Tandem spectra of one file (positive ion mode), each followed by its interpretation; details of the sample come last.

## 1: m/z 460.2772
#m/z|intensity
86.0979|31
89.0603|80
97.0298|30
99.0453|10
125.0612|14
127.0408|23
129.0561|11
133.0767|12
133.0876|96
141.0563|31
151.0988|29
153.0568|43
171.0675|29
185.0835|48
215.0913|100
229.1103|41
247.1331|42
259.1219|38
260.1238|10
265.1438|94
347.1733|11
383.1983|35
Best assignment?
C20H38N5O7+; most likely C20H37N5O7 as [M+H]+. No structure assigned. A better scan would help confirm this. Observed at 1.5 min.
Assigned peaks: m/z 89.0603 C4H9O2+ | m/z 127.0408 C9H5N+• | m/z 133.0767 C8H9N2+ | m/z 151.0988 C7H11N4+ | m/z 153.0568 C11H7N+• | m/z 171.0675 C9H7N4+ | m/z 185.0835 C12H11NO+• | m/z 215.0913 C10H15O5+ | m/z 229.1103 C14H15NO2+• | m/z 247.1331 C15H19O3+ | m/z 265.1438 C15H21O4+ (C5H17N5O3 lost)

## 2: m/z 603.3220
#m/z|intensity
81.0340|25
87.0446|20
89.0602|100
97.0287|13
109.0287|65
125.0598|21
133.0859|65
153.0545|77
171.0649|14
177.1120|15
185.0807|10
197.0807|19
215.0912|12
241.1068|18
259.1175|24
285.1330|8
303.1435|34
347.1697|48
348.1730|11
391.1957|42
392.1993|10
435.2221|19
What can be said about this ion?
Low-mass fragments fit 153.0545 C8H9O3+, 133.0859 C6H13O3+, 125.0598 C7H9O2+, 109.0287 C6H5O2+, 97.0287 C5H5O2+, 89.0602 C4H9O2+, 87.0446 C4H7O2+, 81.0340 C5H5O+. Commonly read as 133.0859 (polyethylene glycol unit), 89.0602 (polyethylene glycol unit), though other structures fit. Observed at 2.2 min.

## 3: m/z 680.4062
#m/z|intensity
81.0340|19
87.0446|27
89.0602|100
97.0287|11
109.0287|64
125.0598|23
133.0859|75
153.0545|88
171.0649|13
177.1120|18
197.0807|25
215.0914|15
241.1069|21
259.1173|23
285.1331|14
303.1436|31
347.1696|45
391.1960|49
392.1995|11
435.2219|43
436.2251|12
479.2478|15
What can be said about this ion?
Low-mass fragments fit 153.0545 C8H9O3+, 133.0859 C6H13O3+, 125.0598 C7H9O2+, 109.0287 C6H5O2+, 97.0287 C5H5O2+, 89.0602 C4H9O2+, 87.0446 C4H7O2+, 81.0340 C5H5O+. Commonly read as 133.0859 (polyethylene glycol unit), 89.0602 (polyethylene glycol unit), though other structures fit. Observed at 2.2 min.

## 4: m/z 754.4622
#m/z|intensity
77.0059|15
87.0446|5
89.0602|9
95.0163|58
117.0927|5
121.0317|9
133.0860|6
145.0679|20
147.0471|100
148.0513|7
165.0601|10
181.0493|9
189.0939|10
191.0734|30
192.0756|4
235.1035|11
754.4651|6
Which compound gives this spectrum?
Low-mass fragments fit 133.0860 C6H13O3+, 89.0602 C4H9O2+, 87.0446 C4H7O2+. Observed at 2.8 min.

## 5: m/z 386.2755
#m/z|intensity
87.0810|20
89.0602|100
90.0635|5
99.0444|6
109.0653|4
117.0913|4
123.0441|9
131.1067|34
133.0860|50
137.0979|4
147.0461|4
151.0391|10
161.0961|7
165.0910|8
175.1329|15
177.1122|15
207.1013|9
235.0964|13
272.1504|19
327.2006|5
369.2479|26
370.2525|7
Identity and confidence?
C17H40NO8+; most likely C17H36O8 as [M+NH4]+. No structure assigned. Class: Organooxygen compounds. Observed at 2.8 min.
Possible structures for C17H36O8 [M+NH4]+ (probability): CCCOCCOCCOCCOCCOCCOCCOCCO (31%) | CC(C)OCCOCCOCCOCCOCCOCCOCCO (16%) | other (53%)
Assigned peaks: m/z 87.0810 C5H11O+ | m/z 89.0602 C4H9O2+ | m/z 99.0444 C5H7O2+ | m/z 109.0653 C7H9O+ | m/z 117.0913 C6H13O2+ | m/z 123.0441 C7H7O2+ | m/z 131.1067 C7H15O2+ | m/z 133.0860 C6H13O3+ | m/z 151.0391 C8H7O3+ | m/z 161.0961 C11H13O+ | m/z 165.0910 C10H13O2+ | m/z 175.1329 C9H19O3+ | m/z 177.1122 C8H17O4+ | m/z 207.1013 C12H15O3+ (C5H25NO5 lost) | m/z 327.2006 C14H31O8+ (C3H9N lost) | m/z 369.2479 C17H37O8+ (NH3 lost)

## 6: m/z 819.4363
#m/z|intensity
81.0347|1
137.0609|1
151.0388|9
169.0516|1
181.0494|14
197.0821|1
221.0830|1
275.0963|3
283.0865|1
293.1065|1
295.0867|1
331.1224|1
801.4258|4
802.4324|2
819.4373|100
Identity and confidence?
Ion formula probably C35H72KO18+. Another ion of the same compound would help confirm this. Observed at 2.9 min.
Assigned peaks: m/z 151.0388 C8H7O3+ | m/z 181.0494 C9H9O4+ | m/z 331.1224 C11H23O11+ | m/z 801.4258 C35H70KO17+ (H2O lost) | m/z 819.4373 precursor

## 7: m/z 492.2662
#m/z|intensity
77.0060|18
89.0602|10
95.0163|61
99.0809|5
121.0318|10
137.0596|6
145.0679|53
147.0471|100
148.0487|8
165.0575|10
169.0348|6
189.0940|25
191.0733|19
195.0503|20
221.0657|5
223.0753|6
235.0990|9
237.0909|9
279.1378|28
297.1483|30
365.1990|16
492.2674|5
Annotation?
Low-mass fragments fit 99.0809 C6H11O+, 89.0602 C4H9O2+. Observed at 3.0 min.

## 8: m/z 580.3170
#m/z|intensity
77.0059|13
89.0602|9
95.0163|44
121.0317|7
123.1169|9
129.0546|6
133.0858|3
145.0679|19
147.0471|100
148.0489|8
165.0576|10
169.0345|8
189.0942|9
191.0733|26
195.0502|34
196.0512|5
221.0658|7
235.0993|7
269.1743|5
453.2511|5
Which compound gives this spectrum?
Low-mass fragments fit 129.0546 C6H9O3+, 123.1169 C9H15+, 89.0602 C4H9O2+. Observed at 3.1 min.

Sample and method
Listed for the study as a whole: Homo sapiens, environmental samples
MS platform: Orbitrap (Q-Exactive)
Study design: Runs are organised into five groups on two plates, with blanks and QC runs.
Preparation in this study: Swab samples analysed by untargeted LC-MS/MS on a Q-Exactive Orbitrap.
Material: swab
Accession: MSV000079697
